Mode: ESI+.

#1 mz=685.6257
{"ions": [[105.0700, 0.07, "C8H9+"], [117.0711, 0.02], [131.0824, 0.05, "C5H11N2O2+"], [355.2964, 0.08], [367.3033, 0.03], [384.3254, 0.63, "C26H42NO+"], [385.3256, 0.19], [386.3407, 1.00, "C26H44NO+"], [387.3427, 0.26], [388.3507, 0.04], [401.3508, 0.21, "C26H45N2O+"], [402.3548, 0.08], [403.3672, 0.23, "C26H47N2O+"], [404.3699, 0.07], [647.3723, 0.02], [667.6152, 0.19, "C44H79N2O2+ loss of H2O"], [668.6163, 0.09], [669.6113, 0.03]]}
Best ion formula, uncertain: C44H81N2O3+. RT = 11.0 min.
Ranked candidates for C44H80N2O3 [M+H]+: CCCCCCCCCCCCCCCCCC(=O)NCc1cccc(CNC(=O)CCCCCCCCCCC(O)CCCCCC)c1, p=0.26; not listed, p=0.74

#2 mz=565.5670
{"ions": [[281.2929, 0.17, "C18H37N2+"], [282.2784, 0.97, "C18H36NO+"], [283.2803, 0.17], [299.3044, 0.26, "C18H39N2O+"], [300.3093, 0.03], [309.3252, 0.10, "C20H41N2+"], [310.3096, 1.00, "C20H40NO+"], [311.3128, 0.18], [312.3150, 0.03], [327.3359, 0.18, "C20H43N2O+"], [328.3408, 0.07], [565.5633, 0.05, "C36H73N2O2+ (precursor)"]]}
Tentatively N-[2-(hexadecanoylamino)ethyl]octadecanamide, CCCCCCCCCCCCCCCCCC(=O)NCCNC(=O)CCCCCCCCCCCCCCC or a related isomer (C36H72N2O2, [M+H]+). Class: Fatty Acyls. RT = 10.1 min.
Ranked candidates for C36H72N2O2 [M+H]+: N-[2-(hexadecanoylamino)ethyl]octadecanamide, CCCCCCCCCCCCCCCCCC(=O)NCCNC(=O)CCCCCCCCCCCCCCC, p=0.43; not listed, p=0.57

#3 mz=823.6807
{"ions": [[544.4388, 0.05], [601.5187, 0.06, "C39H69O4+"], [602.5210, 0.06], [623.5023, 0.06, "C41H67O4+"], [823.6790, 1.00, "C53H91O6+ (precursor)"]]}
Best ion formula, uncertain: C53H91O6+. RT = 10.6 min

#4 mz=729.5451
{"ions": [[95.0845, 0.05, "C7H11+"], [109.1000, 0.07, "C8H13+"], [148.9963, 0.14], [183.0415, 0.09, "C5H12O5P+"], [184.0751, 0.05], [247.2404, 0.04, "C18H31+"], [263.2381, 0.07, "C18H31O+"], [578.5150, 0.07], [600.5105, 0.09], [601.5219, 0.26, "C39H69O4+"], [602.5144, 0.13], [603.5333, 1.00, "C39H71O4+"], [604.5344, 0.33], [605.5407, 0.14], [726.5192, 0.10]]}
Tentatively CCCCCC=CCC=CCCCCCCCC(=O)OC(COC(=O)CCCCCCCCCCCCCCCCC)COP(=O)(O)OCC or a related isomer (C41H77O8P, [M+H]+). RT = 10.3 min.
Ranked candidates for C41H77O8P [M+H]+: CCCCCC=CCC=CCCCCCCCC(=O)OC(COC(=O)CCCCCCCCCCCCCCCCC)COP(=O)(O)OCC, p=0.63; not listed, p=0.37

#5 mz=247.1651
{"ions": [[83.0605, 0.06, "C4H7N2+"], [107.0591, 0.08, "C6H7N2+"], [124.0855, 1.00, "C6H10N3+"], [125.0866, 0.05], [148.0858, 0.30, "C8H10N3+ loss of C4H9N3"], [163.0984, 0.04], [165.1115, 0.13, "C8H13N4+ loss of C4H6N2"], [187.0981, 0.04]]}
Best ion formula, uncertain: C12H19N6+. RT = 13.2 min

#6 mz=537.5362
{"ions": [[281.2956, 0.12, "C18H37N2+"], [282.2786, 1.00, "C18H36NO+"], [283.2819, 0.18], [299.3054, 0.20, "C18H39N2O+"], [300.3069, 0.07], [537.5357, 0.03, "C34H69N2O2+ (precursor)"]]}
Tentatively N-[2-(hexadecanoylamino)ethyl]hexadecanamide, CCCCCCCCCCCCCCCC(=O)NCCNC(=O)CCCCCCCCCCCCCCC or a related isomer (C34H68N2O2, [M+H]+). RT = 11.9 min.
Ranked candidates for C34H68N2O2 [M+H]+: N-[2-(hexadecanoylamino)ethyl]hexadecanamide, CCCCCCCCCCCCCCCC(=O)NCCNC(=O)CCCCCCCCCCCCCCC, p=0.68; not listed, p=0.32

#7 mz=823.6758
{"ions": [[521.4528, 0.04, "C33H61O4+"], [543.4436, 0.07, "C35H59O4+"], [577.5167, 0.05, "C37H69O4+"], [601.5193, 0.07, "C39H69O4+"], [623.5037, 0.11, "C41H67O4+"], [821.4073, 0.04], [823.6785, 1.00, "C53H91O6+ (precursor)"]]}
Best ion formula, uncertain: C53H91O6+. RT = 10.5 min

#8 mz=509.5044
{"ions": [[226.2153, 0.14, "C14H28NO+"], [227.2162, 0.03], [243.2442, 0.03], [253.2607, 0.14, "C16H33N2+"], [254.2460, 1.00, "C16H32NO+"], [255.2498, 0.16], [256.2576, 0.03], [271.2724, 0.23, "C16H35N2O+"], [272.2761, 0.07], [281.2951, 0.09, "C18H37N2+"], [282.2772, 0.98, "C18H36NO+"], [283.2805, 0.23], [299.3056, 0.18, "C18H39N2O+"], [300.3066, 0.06], [310.3089, 0.18, "C20H40NO+"], [311.3167, 0.04], [327.3348, 0.03], [509.5082, 0.04, "C32H65N2O2+ (precursor)"]]}
Tentatively N-[2-(tetradecanoylamino)ethyl]hexadecanamide, CCCCCCCCCCCCCCCC(=O)NCCNC(=O)CCCCCCCCCCCCC or a related isomer (C32H64N2O2, [M+H]+). Class: Fatty Acyls. RT = 11.2 min.
Ranked candidates for C32H64N2O2 [M+H]+: N-[2-(tetradecanoylamino)ethyl]hexadecanamide, CCCCCCCCCCCCCCCC(=O)NCCNC(=O)CCCCCCCCCCCCC, p=0.50; not listed, p=0.50

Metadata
Acquired on: maXis
This injection: run type: blank; method: C18 UHPLC, positive mode, maXis Impact
Study: GFOP - Food - plate26 fruit/veg mixed
Tags: GFOP, food, fruit, mixed foods
